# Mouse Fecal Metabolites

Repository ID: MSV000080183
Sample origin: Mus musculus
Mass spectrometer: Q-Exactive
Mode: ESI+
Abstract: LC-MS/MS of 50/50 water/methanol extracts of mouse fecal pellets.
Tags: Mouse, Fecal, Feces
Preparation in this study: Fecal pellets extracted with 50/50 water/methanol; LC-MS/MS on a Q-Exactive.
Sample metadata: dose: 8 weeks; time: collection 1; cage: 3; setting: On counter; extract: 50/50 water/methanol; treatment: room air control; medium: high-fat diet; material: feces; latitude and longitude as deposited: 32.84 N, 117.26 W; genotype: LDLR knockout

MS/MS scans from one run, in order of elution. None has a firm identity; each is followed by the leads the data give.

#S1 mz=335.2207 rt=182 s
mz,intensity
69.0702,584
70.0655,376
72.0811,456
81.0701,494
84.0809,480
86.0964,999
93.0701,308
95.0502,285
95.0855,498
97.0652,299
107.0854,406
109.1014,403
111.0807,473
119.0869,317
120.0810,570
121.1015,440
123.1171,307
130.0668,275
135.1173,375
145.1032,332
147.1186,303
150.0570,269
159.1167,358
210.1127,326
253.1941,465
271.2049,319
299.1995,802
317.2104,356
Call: Mass differences fit H2O to 317.2104, 2 H2O to 299.1995, CH2O2 + H2O to 271.2049. By mass alone: 120.0810 C8H10N+, 86.0964 C5H12N+, 69.0702 C5H9+. Often a marker: 120.0810 (phenylalanine immonium), 86.0964 (leucine or isoleucine immonium); isomers are possible.

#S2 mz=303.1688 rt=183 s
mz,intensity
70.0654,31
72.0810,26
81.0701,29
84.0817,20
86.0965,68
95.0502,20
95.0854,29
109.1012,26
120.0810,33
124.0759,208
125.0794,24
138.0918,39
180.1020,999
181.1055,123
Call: Assigned ions: 180.1020 C10H14NO2+, 124.0759 C7H10NO+, 86.0965 C5H12N+. Tentative composition C17H23N2O3+. Confidence 0.53.

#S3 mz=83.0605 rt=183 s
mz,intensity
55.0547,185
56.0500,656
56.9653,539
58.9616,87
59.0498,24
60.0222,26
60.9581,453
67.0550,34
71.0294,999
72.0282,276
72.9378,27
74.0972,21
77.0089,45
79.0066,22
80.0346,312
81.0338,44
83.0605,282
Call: Mass differences fit HCN to 56.0500. Composition C4H7N2+; not identified further. This scan alone may not settle the call. Much of the strong signal is not assigned to this ion.

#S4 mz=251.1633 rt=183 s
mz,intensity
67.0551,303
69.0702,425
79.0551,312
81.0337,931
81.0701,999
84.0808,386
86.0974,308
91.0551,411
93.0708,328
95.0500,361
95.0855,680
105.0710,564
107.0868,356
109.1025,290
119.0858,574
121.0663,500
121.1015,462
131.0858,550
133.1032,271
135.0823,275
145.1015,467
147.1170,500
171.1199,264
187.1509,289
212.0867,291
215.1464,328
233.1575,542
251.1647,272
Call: By mass alone: 119.0858 C9H11+, 95.0855 C7H11+, 81.0701 C6H9+.

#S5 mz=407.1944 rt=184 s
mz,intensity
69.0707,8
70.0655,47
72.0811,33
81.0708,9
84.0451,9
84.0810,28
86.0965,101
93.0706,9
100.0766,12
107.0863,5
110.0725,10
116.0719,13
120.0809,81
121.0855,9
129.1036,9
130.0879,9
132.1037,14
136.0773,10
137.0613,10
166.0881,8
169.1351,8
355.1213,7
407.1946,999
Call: Likely formula C22H28N2O4 ([M+Na]+, ion C22H28N2NaO4+). This ion alone may not settle the call. Confidence 0.90.

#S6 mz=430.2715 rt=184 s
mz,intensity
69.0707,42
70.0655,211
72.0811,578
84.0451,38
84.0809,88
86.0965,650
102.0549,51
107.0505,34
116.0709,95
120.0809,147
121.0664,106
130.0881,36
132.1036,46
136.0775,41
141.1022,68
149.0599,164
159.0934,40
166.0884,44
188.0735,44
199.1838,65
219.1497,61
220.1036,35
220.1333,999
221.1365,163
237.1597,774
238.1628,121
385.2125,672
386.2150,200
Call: Mass differences fit C2H7N to 385.2125. By mass alone: 86.0965 C5H12N+, 72.0811 C4H10N+, 70.0655 C4H8N+. Often a marker: 86.0965 (leucine or isoleucine immonium), 70.0655 (proline immonium); isomers are possible.

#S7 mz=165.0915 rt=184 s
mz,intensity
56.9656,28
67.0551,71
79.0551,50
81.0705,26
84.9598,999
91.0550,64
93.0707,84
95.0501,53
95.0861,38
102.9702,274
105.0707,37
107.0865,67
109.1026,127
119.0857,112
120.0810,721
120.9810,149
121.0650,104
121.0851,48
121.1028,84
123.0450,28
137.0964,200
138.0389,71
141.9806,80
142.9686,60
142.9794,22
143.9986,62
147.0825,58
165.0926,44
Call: Mass differences fit CO to 137.0964, CH2O2 to 119.0857. By mass alone: 120.0810 C8H10N+, 119.0857 C9H11+, 109.1026 C8H13+. Often a marker: 120.0810 (phenylalanine immonium); isomers are possible.

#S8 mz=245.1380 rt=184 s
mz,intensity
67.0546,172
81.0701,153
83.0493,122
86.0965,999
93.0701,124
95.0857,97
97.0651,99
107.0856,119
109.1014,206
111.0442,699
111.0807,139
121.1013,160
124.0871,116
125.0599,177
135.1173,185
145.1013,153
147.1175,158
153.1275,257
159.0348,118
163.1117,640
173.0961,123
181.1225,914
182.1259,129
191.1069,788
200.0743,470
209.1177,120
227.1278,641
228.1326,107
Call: Mass differences fit H2O to 227.1278, 2 H2O to 209.1177, 3 H2O to 191.1069, CH2O2 + H2O to 181.1225. By mass alone: 135.1173 C10H15+, 109.1014 C8H13+, 86.0965 C5H12N+. Often a marker: 86.0965 (leucine or isoleucine immonium); isomers are possible. Tentative formulas, best first: C13H17N4O+ (score 0.47, explains 91%).

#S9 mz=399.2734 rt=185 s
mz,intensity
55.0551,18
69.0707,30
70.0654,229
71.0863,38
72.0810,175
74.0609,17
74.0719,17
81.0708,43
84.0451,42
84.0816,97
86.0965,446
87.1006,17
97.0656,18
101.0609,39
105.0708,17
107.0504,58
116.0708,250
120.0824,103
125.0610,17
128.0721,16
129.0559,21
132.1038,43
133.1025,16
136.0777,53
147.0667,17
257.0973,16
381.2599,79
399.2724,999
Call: By mass alone: 116.0708 C5H10NO2+, 86.0965 C5H12N+, 70.0654 C4H8N+. Often a marker: 86.0965 (leucine or isoleucine immonium), 70.0654 (proline immonium); isomers are possible.

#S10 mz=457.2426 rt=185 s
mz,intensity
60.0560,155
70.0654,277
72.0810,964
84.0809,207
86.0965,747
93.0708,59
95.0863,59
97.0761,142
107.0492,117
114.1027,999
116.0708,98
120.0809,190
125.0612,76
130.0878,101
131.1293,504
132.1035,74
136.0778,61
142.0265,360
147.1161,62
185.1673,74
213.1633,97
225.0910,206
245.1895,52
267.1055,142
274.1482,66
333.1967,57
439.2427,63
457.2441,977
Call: Tentative composition C19H33N6O7+. The call may need more than this one scan. Confidence 0.54.

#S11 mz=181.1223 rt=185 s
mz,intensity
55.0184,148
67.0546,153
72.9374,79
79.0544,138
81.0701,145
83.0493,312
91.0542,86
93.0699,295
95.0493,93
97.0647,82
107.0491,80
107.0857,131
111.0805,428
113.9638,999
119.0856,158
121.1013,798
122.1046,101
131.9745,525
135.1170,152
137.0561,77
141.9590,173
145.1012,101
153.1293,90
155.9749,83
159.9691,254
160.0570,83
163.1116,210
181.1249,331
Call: Mass differences fit H2O to 163.1116, 2 H2O to 145.1012, CH2O2 to 135.1170, C2H4O2 to 121.1013. Composition C11H17O2+; not identified further. Confidence 1.00.

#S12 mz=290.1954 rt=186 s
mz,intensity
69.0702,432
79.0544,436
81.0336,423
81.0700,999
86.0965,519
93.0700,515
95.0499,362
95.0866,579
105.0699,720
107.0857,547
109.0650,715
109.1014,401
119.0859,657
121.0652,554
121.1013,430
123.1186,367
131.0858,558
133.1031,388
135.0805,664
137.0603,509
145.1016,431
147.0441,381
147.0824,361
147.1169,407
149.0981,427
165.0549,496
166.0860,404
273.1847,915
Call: Tentative composition C14H28NO5+. This scan alone may not settle the call. Confidence 0.88.

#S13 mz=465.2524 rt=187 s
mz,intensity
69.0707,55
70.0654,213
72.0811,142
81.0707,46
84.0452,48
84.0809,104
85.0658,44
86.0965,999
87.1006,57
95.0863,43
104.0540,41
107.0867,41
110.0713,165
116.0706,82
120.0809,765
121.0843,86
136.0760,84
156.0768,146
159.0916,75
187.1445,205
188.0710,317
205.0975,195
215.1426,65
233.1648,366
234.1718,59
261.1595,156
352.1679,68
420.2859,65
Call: Likely formula C26H32N4O4 ([M+H]+, ion C26H33N4O4+). Confidence 0.95.
Structure candidates for C26H32N4O4 [M+H]+, most likely first: CCC(C)C(NC(=O)C(N)Cc1ccccc1)C(=O)NC(Cc1c[nH]c2ccccc12)C(=O)O 30% | CCC(C)C(N)C(=O)NC(Cc1ccccc1)C(=O)NC(Cc1c[nH]c2ccccc12)C(=O)O 5% | something else 65%

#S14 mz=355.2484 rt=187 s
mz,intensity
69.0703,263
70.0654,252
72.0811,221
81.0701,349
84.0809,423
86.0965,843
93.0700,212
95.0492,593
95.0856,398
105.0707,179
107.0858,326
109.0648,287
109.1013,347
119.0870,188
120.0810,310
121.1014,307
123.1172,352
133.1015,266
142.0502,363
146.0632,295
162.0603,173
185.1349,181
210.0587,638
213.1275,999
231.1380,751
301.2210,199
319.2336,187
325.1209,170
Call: By mass alone: 95.0856 C7H11+, 86.0965 C5H12N+, 84.0809 C5H10N+. Often a marker: 86.0965 (leucine or isoleucine immonium), 84.0809 (lysine or pipecolate immonium); isomers are possible.

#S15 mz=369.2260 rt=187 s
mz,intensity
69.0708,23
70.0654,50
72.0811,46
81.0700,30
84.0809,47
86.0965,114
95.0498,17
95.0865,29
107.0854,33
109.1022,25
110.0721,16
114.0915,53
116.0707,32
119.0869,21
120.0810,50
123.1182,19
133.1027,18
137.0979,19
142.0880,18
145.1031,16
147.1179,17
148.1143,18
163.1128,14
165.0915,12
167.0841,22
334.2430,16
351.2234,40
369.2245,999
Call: By mass alone: 120.0810 C8H10N+, 86.0965 C5H12N+, 70.0654 C4H8N+. Often a marker: 120.0810 (phenylalanine immonium), 86.0965 (leucine or isoleucine immonium), 70.0654 (proline immonium); isomers are possible.

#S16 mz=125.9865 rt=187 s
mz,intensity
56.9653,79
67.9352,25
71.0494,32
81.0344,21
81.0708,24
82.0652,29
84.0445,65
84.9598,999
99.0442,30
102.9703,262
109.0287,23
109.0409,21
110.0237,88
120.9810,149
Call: Probably not a sample metabolite as such: calcium adduct ion, CaC3H4NO2+. Confidence 0.65.

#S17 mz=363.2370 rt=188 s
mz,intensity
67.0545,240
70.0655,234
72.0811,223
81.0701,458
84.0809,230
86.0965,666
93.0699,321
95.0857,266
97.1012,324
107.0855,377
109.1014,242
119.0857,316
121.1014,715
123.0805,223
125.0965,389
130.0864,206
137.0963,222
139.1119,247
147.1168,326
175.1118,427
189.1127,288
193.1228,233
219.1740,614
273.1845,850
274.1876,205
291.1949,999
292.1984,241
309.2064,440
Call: Mass differences fit 3 H2O to 309.2064. By mass alone: 121.1014 C9H13+, 86.0965 C5H12N+, 81.0701 C6H9+. Often a marker: 86.0965 (leucine or isoleucine immonium); isomers are possible.

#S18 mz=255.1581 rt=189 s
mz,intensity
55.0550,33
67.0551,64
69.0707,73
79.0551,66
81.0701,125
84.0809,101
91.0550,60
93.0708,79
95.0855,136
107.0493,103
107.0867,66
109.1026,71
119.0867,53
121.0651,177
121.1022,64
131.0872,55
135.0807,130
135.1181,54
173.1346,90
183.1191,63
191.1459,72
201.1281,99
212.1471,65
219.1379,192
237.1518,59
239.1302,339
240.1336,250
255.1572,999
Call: Mass differences fit 2 H2O to 219.1379, 3 H2O to 201.1281. By mass alone: 95.0855 C7H11+, 84.0809 C5H10N+, 81.0701 C6H9+. Often a marker: 84.0809 (lysine or pipecolate immonium); isomers are possible.

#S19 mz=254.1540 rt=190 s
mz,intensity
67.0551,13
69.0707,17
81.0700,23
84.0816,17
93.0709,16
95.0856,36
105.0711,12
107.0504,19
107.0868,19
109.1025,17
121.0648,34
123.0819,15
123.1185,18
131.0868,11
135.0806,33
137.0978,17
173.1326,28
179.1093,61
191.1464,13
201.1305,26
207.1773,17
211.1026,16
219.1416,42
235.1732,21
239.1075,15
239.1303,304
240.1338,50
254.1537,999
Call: Main product ions: 135.0806 C9H11O+, 121.0648 C8H9O+, 95.0856 C7H11+. Tentative composition C17H20NO+. Confidence 0.74.
